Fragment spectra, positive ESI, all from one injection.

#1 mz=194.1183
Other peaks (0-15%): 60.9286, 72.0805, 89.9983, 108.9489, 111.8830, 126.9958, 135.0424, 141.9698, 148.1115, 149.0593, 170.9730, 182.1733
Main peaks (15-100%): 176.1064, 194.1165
Mass differences fit H2O to 176.1064, C2H7N to 149.0593. Fragments with one fitting formula: 148.1115 C10H14N+. Observed at 103 s.

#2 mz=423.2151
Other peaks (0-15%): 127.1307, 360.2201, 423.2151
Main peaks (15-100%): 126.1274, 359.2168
[M+H]+ of C18H34N2O7S; a weak lead is Lincomycin sulfoxide, CCCC1CC(C(=O)NC(C(C)O)C2OC([S+](C)[O-])C(O)C(O)C2O)N(C)C1 or something close to it. Likely class: Carboxylic acids and derivatives. Observed at 121 s.
Ranked candidates for C18H34N2O7S [M+H]+: Lincomycin sulfoxide, CCCC1CC(C(=O)NC(C(C)O)C2OC([S+](C)[O-])C(O)C(O)C2O)N(C)C1: 0.32 | CCCC1CC(NC(=O)C(C(C)O)C2OC([S+](C)[O-])C(O)C(O)C2O)N(C)C1: 0.04 | not listed: 0.64
Peak assignments: 423.2151: C18H35N2O7S+ (precursor) | 359.2168: C17H31N2O6+ loss of CH4OS | 126.1274: C8H16N+

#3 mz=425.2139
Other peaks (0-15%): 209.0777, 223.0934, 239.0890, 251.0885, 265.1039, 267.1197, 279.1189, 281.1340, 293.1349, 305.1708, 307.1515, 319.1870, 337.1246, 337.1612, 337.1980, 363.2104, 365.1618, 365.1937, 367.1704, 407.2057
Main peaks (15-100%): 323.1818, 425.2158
Formula candidates: C20H34NaO8+ 0.21. Observed at 263 s.

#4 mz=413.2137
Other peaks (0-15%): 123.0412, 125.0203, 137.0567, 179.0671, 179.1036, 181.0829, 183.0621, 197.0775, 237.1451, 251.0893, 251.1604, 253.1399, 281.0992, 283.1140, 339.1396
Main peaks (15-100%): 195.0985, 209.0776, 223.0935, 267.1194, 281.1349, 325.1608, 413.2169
Formula candidates: C19H34NaO8+ 0.21. Observed at 272 s.

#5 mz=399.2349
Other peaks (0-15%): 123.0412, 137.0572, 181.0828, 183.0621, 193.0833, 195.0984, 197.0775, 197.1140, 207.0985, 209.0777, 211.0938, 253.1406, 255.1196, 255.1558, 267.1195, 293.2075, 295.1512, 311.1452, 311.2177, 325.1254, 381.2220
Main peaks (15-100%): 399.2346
Formula candidates: C19H36NaO7+ 0.23. Observed at 293 s.

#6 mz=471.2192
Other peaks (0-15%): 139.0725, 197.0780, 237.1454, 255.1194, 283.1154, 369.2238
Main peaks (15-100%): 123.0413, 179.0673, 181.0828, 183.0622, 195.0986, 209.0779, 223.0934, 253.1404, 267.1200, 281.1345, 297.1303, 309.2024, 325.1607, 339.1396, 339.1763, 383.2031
Tentative composition C21H36NaO10+. Observed at 294 s.
Peak assignments: 383.2031: C18H32NaO7+ loss of C3H4O3 | 369.2238: C18H34NaO6+ | 339.1763: C16H28NaO6+ | 339.1396: C15H24NaO7+ | 325.1607: C15H26NaO6+ | 309.2024: C16H30NaO4+ | 297.1303: C13H22NaO6+ | 281.1345: C13H22NaO5+ | 267.1200: C12H20NaO5+ | 255.1194: C11H20NaO5+ | 253.1404: C12H22NaO4+ | 237.1454: C12H22NaO3+ | 223.0934: C10H16NaO4+ | 209.0779: C9H14NaO4+ | 197.0780: C8H14NaO4+ | 195.0986: C9H16NaO3+ | 183.0622: C7H12NaO4+ | 181.0828: C8H14NaO3+ | 179.0673: C8H12NaO3+ | 139.0725: C6H12NaO2+

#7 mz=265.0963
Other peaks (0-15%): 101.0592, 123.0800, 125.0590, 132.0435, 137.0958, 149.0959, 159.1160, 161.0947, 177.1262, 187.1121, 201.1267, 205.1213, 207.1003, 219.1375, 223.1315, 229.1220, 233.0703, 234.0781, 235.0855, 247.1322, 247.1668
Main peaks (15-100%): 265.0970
Composition C16H13N2O2+; not identified further. A better scan would help confirm this. Observed at 339 s.
Peak assignments: 265.0970: C16H13N2O2+ (precursor) | 235.0855: C15H11N2O+ loss of CH2O | 233.0703: C15H9N2O+ loss of CH4O | 132.0435: C8H6NO+

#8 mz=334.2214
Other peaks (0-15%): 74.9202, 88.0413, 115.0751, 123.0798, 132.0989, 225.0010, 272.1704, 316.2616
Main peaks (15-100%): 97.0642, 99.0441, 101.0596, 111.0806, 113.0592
C16H32NO6+; most likely C16H28O6 as [M+NH4]+. No structure assigned. Observed at 342 s.
Peak assignments: 123.0798: C8H11O+ | 115.0751: C6H11O2+ | 113.0592: C6H9O2+ | 111.0806: C7H11O+ | 101.0596: C5H9O2+ | 99.0441: C5H7O2+ | 97.0642: C6H9O+

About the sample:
Mass spectrometer: LTQ Orbitrap Elite
Study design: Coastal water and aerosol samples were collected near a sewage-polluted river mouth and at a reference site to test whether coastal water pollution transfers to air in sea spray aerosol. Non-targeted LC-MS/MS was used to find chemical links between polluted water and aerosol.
This injection: material: sea spray aerosol on filter; run type: standard
Project: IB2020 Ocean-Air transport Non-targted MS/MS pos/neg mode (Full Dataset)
